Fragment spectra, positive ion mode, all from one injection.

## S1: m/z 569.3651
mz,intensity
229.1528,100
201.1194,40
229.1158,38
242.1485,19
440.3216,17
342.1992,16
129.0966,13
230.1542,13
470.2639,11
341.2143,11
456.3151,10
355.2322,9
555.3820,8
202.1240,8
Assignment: Likely formula C27H48N6O7 ([M+H]+, ion C27H49N6O7+). Likely class: Polypeptides. This scan alone may not settle the call. Observed at 4.5 min.
Annotated peaks: 242.1485 = C11H20N3O3+ | 440.3216 = C22H42N5O4+ (C5H7NO3 lost) | 456.3151 = C22H42N5O5+ (C5H7NO2 lost)

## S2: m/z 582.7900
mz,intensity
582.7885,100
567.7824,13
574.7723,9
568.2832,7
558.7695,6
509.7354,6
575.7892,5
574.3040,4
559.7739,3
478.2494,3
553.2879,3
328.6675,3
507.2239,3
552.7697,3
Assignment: No annotation. Observed at 4.4 min.

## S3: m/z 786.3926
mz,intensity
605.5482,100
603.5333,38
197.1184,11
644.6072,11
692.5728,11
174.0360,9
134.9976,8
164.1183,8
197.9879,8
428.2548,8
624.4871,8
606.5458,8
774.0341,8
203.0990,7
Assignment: Best ion formula, uncertain: C43H53N7NaO6+. Another ion of the same compound would help confirm this. Much of the strong signal is not assigned to this ion. Observed at 5.2 min.

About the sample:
Species: Homo sapiens
MS platform: maXis
Study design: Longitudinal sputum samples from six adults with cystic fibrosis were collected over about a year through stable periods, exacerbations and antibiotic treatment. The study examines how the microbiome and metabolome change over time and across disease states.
Sample: method: Bruker maXis Impact II, C18 reversed-phase LC-MS/MS; material: sputum; extract: ethyl acetate and methanol; clinical group: cystic fibrosis
Title: Longitudinal CF Sputum Samples
Keywords: Cystic Fibrosis
